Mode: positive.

Scan(Id="S1", Z="1+", PrecursorMz=74.0603, mz=[55.0551,56.0499,56.9652,57.0339,57.0456,58.0296,59.5219,60.5207,68.5271,69.5257,71.0299,74.0602], h=[54,484,93,260,56,56,57,14,18,13,50,999], annotation=["","C3H6N+","","C3H5O+","","C2H4NO+","","","","","","C3H8NO+ (precursor)"])
Call: C3H8NO+; most likely C3H7NO as [M+H]+. No structure assigned. It comes off at 1.3 min.
Ranked candidates for C3H7NO [M+H]+: 0.27 Aminoacetone, CC(=O)CN; 0.04 Propanamide, CCC(N)=O; 0.03 3-Aminopropanal, NCCC=O; 0.66 none of these

Scan(Id="S2", Z="1+", PrecursorMz=395.2006, mz=[70.0654,72.0810,74.0603,84.0815,85.0284,86.0964,98.0602,102.0557,110.0726,116.0704,120.0671,120.0809,121.0855,128.1071,129.1033,129.1121,132.1020,136.0758,165.0568,169.0972,182.0814,186.1263,187.1080,187.1467,211.1466,214.1221,215.1028,229.1580,233.1492,249.1225,249.1597,257.1491,275.1594,276.1628,311.1640,341.1598], h=[146,670,208,85,119,910,110,76,72,196,88,465,80,999,74,80,162,528,71,137,137,86,294,66,90,100,104,78,291,123,225,154,648,146,83,72], annotation=["C4H8N+","C4H10N+","C3H8NO+","C5H10N+","C4H5O2+","C5H12N+","C5H8NO+","C4H8NO2+","","C5H10NO2+","","C8H10N+","","C7H14NO+","C6H13N2O+","","C6H14NO2+","C8H10NO+","","C8H13N2O2+","C9H12NO3+","","C8H15N2O3+","","","C14H16NO+","C9H15N2O4+","","C10H21N2O4+","C13H17N2O3+","C14H21N2O2+","C12H21N2O4+","C12H23N2O5+","","",""])
Call: Ion formula probably C16H31N2O9+. It comes off at 1.4 min.

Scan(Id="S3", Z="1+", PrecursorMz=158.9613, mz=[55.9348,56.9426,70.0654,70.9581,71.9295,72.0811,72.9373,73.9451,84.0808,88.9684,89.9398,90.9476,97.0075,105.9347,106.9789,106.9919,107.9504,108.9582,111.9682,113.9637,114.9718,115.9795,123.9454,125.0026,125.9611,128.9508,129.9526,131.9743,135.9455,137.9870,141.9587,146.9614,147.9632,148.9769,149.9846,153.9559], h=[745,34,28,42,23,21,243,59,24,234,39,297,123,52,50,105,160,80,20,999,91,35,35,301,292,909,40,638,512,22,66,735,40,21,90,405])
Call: Reads as inorganic or metal-containing ion. It comes off at 1.3 min.

Scan(Id="S4", Z="1+", PrecursorMz=346.2332, mz=[56.0504,69.0706,70.0653,72.0810,73.0849,74.0608,84.0444,84.0807,86.0964,87.1006,102.0549,110.0725,116.0717,118.0875,120.0668,120.0820,129.1022,130.0880,136.0775,143.1199,147.1147,157.0994,169.1355,173.1304,183.1154,189.0899,199.1806,200.1840,201.1236,202.1296,215.1388,227.1751,228.1814,229.1179,230.1245,233.1528], h=[25,30,115,409,25,32,49,53,999,58,72,22,34,31,31,32,60,32,34,23,28,23,23,24,67,21,379,56,213,22,44,135,25,225,32,30], annotation=["","","C4H8N+","C4H10N+","","","C4H6NO+","C5H10N+","C5H12N+","","C4H8NO2+","","","","","","C6H13N2O+","","","","","","","","","","C11H23N2O+","","C9H17N2O3+","","C10H19N2O3+","C12H23N2O2+","","C10H17N2O4+","",""])
Call: Tentatively Leu-Thr-Ile, CCC(C)C(NC(=O)C(NC(=O)C(N)CC(C)C)C(C)O)C(=O)O or a related isomer (C16H31N3O5, [M+H]+). Class: Polypeptides. It comes off at 1.5 min.

Scan(Id="S5", Z="1+", PrecursorMz=292.1636, mz=[55.0550,60.0452,61.0292,70.0654,72.0811,74.0609,84.0453,84.0809,85.0291,86.0964,101.0721,101.1083,102.0557,110.0716,116.0720,120.0809,127.0405,129.0674,129.1024,130.0880,137.0469,147.1148,156.0791,157.1349,166.0886,175.1197,177.0907,177.1048,201.7679,205.0990,215.1227,215.1419,223.1099,244.1692,268.8939,276.1376], h=[29,42,30,447,426,113,130,520,111,999,176,35,36,209,51,868,30,114,339,41,38,124,117,31,393,50,49,210,30,59,33,139,49,48,98,50], annotation=["","C2H6NO+","","C4H8N+","C4H10N+","C3H8NO+","C4H6NO+","C5H10N+","C4H5O2+","C5H12N+","C4H9N2O+","","","C5H8N3+","","C8H10N+","","","C6H13N2O+","","","","C9H11NNa+","","","C9H16N2Na+","C11H13O2+","","","","","","","","",""])
Call: Ion formula probably C13H23N3NaO3+. This ion alone may not settle the call. It comes off at 1.3 min.

Scan(Id="S6", Z="1+", PrecursorMz=295.1651, mz=[70.0653,72.0810,84.0444,84.0809,86.0964,87.0997,101.0710,119.0492,120.0808,121.0843,129.1023,130.0501,130.0863,136.0758,137.0794,147.1148,165.0545,166.0862,167.0898,175.1192,177.1022,182.0812,183.0850,191.1180,208.0632,249.1600,272.1710,295.1641], h=[32,36,28,30,999,64,24,17,192,22,20,15,17,306,31,12,54,83,16,25,50,116,15,20,11,20,48,48], annotation=["","","","","C5H12N+","","","","C8H10N+","","","","","C8H10NO+","","","C9H9O3+","C9H12NO2+","","","C10H13N2O+","C9H12NO3+","","","","","","C15H23N2O4+ (precursor)"])
Call: Likely H-Leu-Tyr-OH, CC(C)CC(N)C(=O)NC(Cc1ccc(O)cc1)C(=O)O or a close isomer (C15H22N2O4, [M+H]+). Class: Carboxylic acids and derivatives. It comes off at 1.5 min.
Ranked candidates for C15H22N2O4 [M+H]+: 0.27 Ile-Tyr, CCC(C)C(N)C(=O)NC(Cc1ccc(O)cc1)C(=O)O; 0.11 H-Leu-Tyr-OH, CC(C)CC(N)C(=O)NC(Cc1ccc(O)cc1)C(=O)O; 0.62 none of these

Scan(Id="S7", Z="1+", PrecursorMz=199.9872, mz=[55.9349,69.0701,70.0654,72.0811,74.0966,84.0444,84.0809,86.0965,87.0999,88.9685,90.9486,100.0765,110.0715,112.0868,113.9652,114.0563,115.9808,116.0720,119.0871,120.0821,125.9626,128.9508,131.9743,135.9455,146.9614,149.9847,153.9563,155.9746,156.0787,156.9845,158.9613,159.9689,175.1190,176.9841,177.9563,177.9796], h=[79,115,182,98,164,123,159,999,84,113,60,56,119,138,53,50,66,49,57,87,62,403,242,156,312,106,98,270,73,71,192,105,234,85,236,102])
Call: Reads as inorganic or metal-containing ion. It comes off at 1.3 min.

Scan(Id="S8", Z="1+", PrecursorMz=391.2078, mz=[57.0703,70.0653,71.0857,72.0810,74.0608,84.0452,84.0815,86.0964,104.0528,116.0706,120.0808,129.1037,149.0233,150.0266,150.0913,164.1091,166.0533,167.0338,210.1127,212.1284,216.1240,217.1367,229.1545,230.1384,231.1452,233.1641,242.1059,307.1640,308.1671,309.1797,339.1971,355.1860,356.1895,357.2009,373.1968,374.2076], h=[114,42,155,61,15,16,21,135,28,82,45,17,999,84,36,60,24,114,41,41,24,44,47,185,23,23,18,212,53,134,18,209,55,29,61,17], annotation=["C4H9+","C4H8N+","C5H11+","C4H10N+","","","","C5H12N+","","C5H10NO2+","C8H10N+","","C8H5O3+","","","","","C8H7O4+","C11H16NO3+","C11H18NO3+","","","C11H21N2O3+","C11H20NO4+","","","","C16H23N2O4+","","C16H25N2O4+","","C17H27N2O6+","","","C17H29N2O7+",""])
Call: C17H31N2O8+; most likely C17H30N2O8 as [M+H]+. No structure assigned. Class: Carboxylic acids and derivatives. A better scan would help confirm this. It comes off at 1.5 min.
Ranked candidates for C17H30N2O8 [M+H]+: 0.13 CC(C)CC(NCC(=O)C(O)C(O)C(O)CO)C(=O)N1CCCC1C(=O)O (in silico); 0.87 none of these

Scan(Id="S9", Z="1+", PrecursorMz=360.2128, mz=[56.0502,70.0660,72.0809,74.0602,84.0445,84.0808,86.0964,87.1007,101.0721,102.0558,102.0924,110.0724,116.0707,120.0822,129.1024,132.1037,140.0703,143.1189,145.0988,159.0771,164.1070,168.0681,185.0921,185.1678,199.1806,200.1282,200.1869,203.1028,218.1416,227.1753,231.0973,243.1357,247.1286,307.1638,325.1759,343.1958], h=[27,66,127,105,64,55,999,50,37,42,27,38,70,31,56,59,92,23,29,22,80,53,71,42,334,179,41,221,34,105,157,24,61,164,117,42], annotation=["","C4H8N+","C4H10N+","C3H8NO+","C4H6NO+","C5H10N+","C5H12N+","","","C4H8NO2+","","","C5H10NO2+","","C6H13N2O+","","C7H10NO2+","","","","C10H14NO+","","C8H13N2O3+","","C11H23N2O+","C10H18NO3+","","C8H15N2O4+","","C12H23N2O2+","C9H15N2O5+","","C10H19N2O5+","C16H23N2O4+","C16H25N2O5+",""])
Call: Tentatively Leu-Asp-Ile, CCC(C)C(NC(=O)C(CC(=O)O)NC(=O)C(N)CC(C)C)C(=O)O or a related isomer (C16H29N3O6, [M+H]+). It comes off at 1.3 min.

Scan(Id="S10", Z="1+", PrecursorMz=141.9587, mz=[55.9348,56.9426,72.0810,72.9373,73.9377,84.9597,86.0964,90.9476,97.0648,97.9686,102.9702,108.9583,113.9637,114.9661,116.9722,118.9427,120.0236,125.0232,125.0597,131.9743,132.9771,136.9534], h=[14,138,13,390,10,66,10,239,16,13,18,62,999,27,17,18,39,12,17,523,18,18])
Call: Reads as inorganic or metal-containing ion. It comes off at 1.4 min.

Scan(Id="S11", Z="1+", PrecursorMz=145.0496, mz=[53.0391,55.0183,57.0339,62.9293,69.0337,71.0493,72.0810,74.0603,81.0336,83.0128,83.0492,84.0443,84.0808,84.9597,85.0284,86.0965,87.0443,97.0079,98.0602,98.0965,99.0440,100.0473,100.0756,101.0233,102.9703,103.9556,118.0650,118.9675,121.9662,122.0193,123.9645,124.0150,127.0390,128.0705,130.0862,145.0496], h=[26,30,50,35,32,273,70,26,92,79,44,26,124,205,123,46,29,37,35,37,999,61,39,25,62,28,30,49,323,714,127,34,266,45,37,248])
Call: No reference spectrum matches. No formula scored well. Mass differences fit H2O to 127.0390, CH2O2 to 99.0440, C2H4O2 to 85.0284, C2H2O3 to 71.0493. Small ions: 85.0284 C4H5O2+, 83.0128 C4H3O2+, 57.0339 C3H5O+. It comes off at 1.4 min.

Scan(Id="S12", Z="1+", PrecursorMz=206.0452, mz=[70.0654,72.0809,84.0444,84.0809,86.0965,110.0714,118.0652,129.1021,132.0443,143.1180,144.0808,146.0601,147.0638,147.1129,149.0597,159.0915,178.0499,179.0533,182.9152,183.9226,184.9691,188.0708,189.0744,201.9330,206.0449], h=[53,23,11,39,65,40,20,25,22,20,40,189,57,10,31,23,911,109,9,28,40,234,92,137,999], annotation=["","","","","","","","","","","","","","","","","C9H8NO3+","","","","","","","","C10H8NO4+ (precursor)"])
Call: Likely xanthurenic acid, O=C(O)c1cc(O)c2cccc(O)c2n1 (C10H7NO4, [M+H]+). Class: Quinolines and derivatives. It comes off at 1.3 min.
Ranked candidates for C10H7NO4 [M+H]+: 0.74 xanthurenic acid, O=C(O)c1cc(O)c2cccc(O)c2n1; 0.26 none of these

Scan(Id="S13", Z="1+", PrecursorMz=233.1501, mz=[56.0503,57.0707,69.0707,70.0654,72.0810,73.0851,74.0602,81.0705,84.0452,84.0808,86.0965,87.1006,88.0223,90.0558,110.0651,110.0712,113.9649,120.0822,129.1031,130.0876,131.9757,132.1022,136.0773,147.0459,155.9754,156.0768,179.1088,182.9166,184.9328,187.1468,188.9274,193.9302,211.9422,215.1441,229.9272,233.1539], h=[93,39,86,171,382,87,663,40,113,167,999,104,100,134,32,187,204,95,42,42,109,251,39,29,67,204,43,27,109,139,102,238,250,27,215,129], annotation=["C3H6N+","","C5H9+","C4H8N+","C4H10N+","","C3H8NO+","C6H9+","C4H6NO+","C5H10N+","C5H12N+","","","C3H8NO2+","","","","","C6H13N2O+","","","C6H14NO2+","","","","","","","","","","","","","",""])
Call: C10H21N2O4+; most likely C10H20N2O4 as [M+H]+. No structure assigned. Class: Carboxylic acids and derivatives. A better scan would help confirm this. It comes off at 1.4 min.
Ranked candidates for C10H20N2O4 [M+H]+: 0.06 Threonylleucine, CC(C)CC(NC(=O)C(N)C(C)O)C(=O)O; 0.05 Thr-Ile, CCC(C)C(NC(=O)C(N)C(C)O)C(=O)O; 0.89 none of these

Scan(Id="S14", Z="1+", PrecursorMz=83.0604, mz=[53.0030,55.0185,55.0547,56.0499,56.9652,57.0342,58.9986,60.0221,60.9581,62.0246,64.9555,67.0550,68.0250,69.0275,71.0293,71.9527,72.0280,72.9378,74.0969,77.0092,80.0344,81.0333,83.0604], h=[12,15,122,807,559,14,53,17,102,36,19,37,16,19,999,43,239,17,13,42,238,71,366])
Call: Ion formula probably C4H7N2+. This spectrum alone may not be enough to confirm it. Some main peaks are unassigned, so the spectrum may be mixed. It comes off at 1.4 min.

Scan(Id="S15", Z="1+", PrecursorMz=366.2018, mz=[60.0448,70.0653,72.0810,74.0607,84.0445,84.0808,86.0605,86.0964,87.1002,89.0713,102.0558,110.0713,115.0511,120.0809,128.1077,129.1037,130.0882,136.0759,137.0802,147.1149,156.0783,157.0630,159.1127,165.0565,166.0863,175.0734,182.0812,187.1079,203.0693,223.1073,249.1257,249.1593,250.1667,253.1203,269.1159,277.1547], h=[148,231,474,87,139,195,45,996,57,65,87,168,43,538,58,132,82,999,69,87,42,103,347,44,192,97,196,181,74,179,90,559,78,67,101,130], annotation=["C2H6NO+","C4H8N+","C4H10N+","C3H8NO+","C4H6NO+","C5H10N+","C4H8NO+","C5H12N+","","C3H9N2O+","C4H8NO2+","C5H8N3+","C4H7N2O2+","C8H10N+","C7H14NO+","","","C8H10NO+","","","","C9H7N3+•","C7H15N2O2+","","C9H12NO2+","","C9H12NO3+","C8H15N2O3+","","C11H15N2O3+","","C14H21N2O2+","C11H24NO5+","","","C15H21N2O3+"])
Call: Tentatively Leu-Tyr-Ala, CC(C)CC(N)C(=O)NC(Cc1ccc(O)cc1)C(=O)NC(C)C(=O)O or a related isomer (C18H27N3O5, [M+H]+). Class: Polypeptides. It comes off at 1.4 min.

Scan(Id="S16", Z="1+", PrecursorMz=300.1915, mz=[70.0653,71.0693,72.0810,84.0452,84.0808,86.0964,102.0560,110.0725,116.0706,120.0815,127.0874,129.1039,130.0879,132.1035,136.0635,141.1023,142.1074,143.1196,147.1149,157.1349,169.0971,170.1034,175.1213,183.1508,185.1676,186.1265,187.1108,189.1263,199.1809,201.1260,213.1636,227.1787,229.1544,230.1577,244.1677,300.1915], h=[999,55,389,67,142,986,47,55,107,35,21,92,48,53,50,341,22,22,60,25,310,19,42,25,120,59,54,77,170,39,48,68,657,112,19,155], annotation=["C4H8N+","","C4H10N+","C4H6NO+","C5H10N+","C5H12N+","C4H8NO2+","","C5H10NO2+","","","","","","","C7H13N2O+","","","","","C8H13N2O2+","","","","","C13H16N+","","","C11H23N2O+","","","","C11H21N2O3+","","","C14H26N3O4+ (precursor)"])
Call: Tentatively Ala-Pro-Ile, CCC(C)C(NC(=O)C1CCCN1C(=O)C(C)N)C(=O)O or a related isomer (C14H25N3O4, [M+H]+). Class: Carboxylic acids and derivatives. It comes off at 1.2 min.
Ranked candidates for C14H25N3O4 [M+H]+: 0.11 Ala-Pro-Ile, CCC(C)C(NC(=O)C1CCCN1C(=O)C(C)N)C(=O)O; 0.05 Ala-Pro-Leu, CC(C)CC(NC(=O)C1CCCN1C(=O)C(C)N)C(=O)O; 0.84 none of these

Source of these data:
Sample origin: Mus musculus
Acquired on: Q-Exactive
Preparation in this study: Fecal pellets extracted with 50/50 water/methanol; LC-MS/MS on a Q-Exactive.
Material: feces
Time: collection 9
Dose: 8 weeks
Latitude and longitude as deposited: 32.84 N, 117.26 W
Setting: In chamber
Extract: 50/50 water/methanol
Genotype: LDLR knockout
Cage: 1
Treatment: intermittent hypoxia (IHH)
Medium: high-fat diet
Project: Mouse Fecal Metabolites
Accession: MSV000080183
